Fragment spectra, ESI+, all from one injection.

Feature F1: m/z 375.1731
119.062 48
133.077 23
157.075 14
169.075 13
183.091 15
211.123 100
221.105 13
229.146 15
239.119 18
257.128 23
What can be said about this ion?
Candidate ion formulas, none certain: C16H27N2O8+ (93% of fragment height). RT 3.9 min.

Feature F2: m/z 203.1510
119.062 5 C7H7N2+ (loss of C6H12)
131.061 18
132.069 100
133.073 9
145.078 33
146.083 8
185.108 5
Annotation?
Ion C13H19N2+, likely [M+H]+ of C13H18N2; structure open. Estimated probability 0.87. RT 3.9 min.
Possible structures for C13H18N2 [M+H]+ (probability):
- 21% 2-hexyl-1H-benzimidazole, CCCCCCc1nc2ccccc2[nH]1
- 79% not listed

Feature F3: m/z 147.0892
119.061 13 C7H7N2+ (loss of C2H4)
131.061 45
132.069 100
133.072 7
147.093 38 C9H11N2+ precursor
Annotation?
Tentatively 2-Ethylbenzimidazole, CCc1nc2ccccc2[nH]1 (C9H10N2, [M+H]+). Estimated probability 0.64. RT 4.1 min.
Possible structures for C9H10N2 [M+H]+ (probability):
- 64% 2-Ethylbenzimidazole, CCc1nc2ccccc2[nH]1
- 36% not listed

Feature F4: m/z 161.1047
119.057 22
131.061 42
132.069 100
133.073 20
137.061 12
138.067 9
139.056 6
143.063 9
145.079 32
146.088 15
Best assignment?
Ion C10H13N2+, likely [M+H]+ of C10H12N2; structure open. This scan alone may not settle the call. Estimated probability 0.82. RT 3.6 min.
Possible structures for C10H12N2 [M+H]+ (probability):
- 20% 2-propyl-1H-benzimidazole, CCCc1nc2ccccc2[nH]1
- 80% not listed

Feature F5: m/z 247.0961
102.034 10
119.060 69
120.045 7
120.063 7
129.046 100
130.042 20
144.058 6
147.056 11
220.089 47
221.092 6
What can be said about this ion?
Candidate ion formulas, none certain: C14H16ClN2+ (82% of fragment height). RT 3.7 min.

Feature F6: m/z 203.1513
119.060 5 C7H7N2+ (loss of C6H12)
131.061 17
132.070 100
133.073 11
145.078 25
146.083 7
Best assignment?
Ion C13H19N2+, likely [M+H]+ of C13H18N2; structure open. Estimated probability 0.88. RT 3.8 min.
Possible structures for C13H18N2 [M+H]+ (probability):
- 21% 2-hexyl-1H-benzimidazole, CCCCCCc1nc2ccccc2[nH]1
- 79% not listed

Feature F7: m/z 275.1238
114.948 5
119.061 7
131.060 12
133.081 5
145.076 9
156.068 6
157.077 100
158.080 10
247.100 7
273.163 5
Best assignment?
Reads as calcium adduct ion (CaC11H25NO2S+). Estimated probability 0.51. RT 3.8 min.

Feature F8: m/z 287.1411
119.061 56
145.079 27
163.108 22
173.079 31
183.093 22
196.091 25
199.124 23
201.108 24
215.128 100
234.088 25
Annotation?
No confident match or formula. RT 3.6 min.

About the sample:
MS platform: impact
Extract: aerosol headspace collection
Method: injection 5 uL
Material: sea spray aerosol
Dataset: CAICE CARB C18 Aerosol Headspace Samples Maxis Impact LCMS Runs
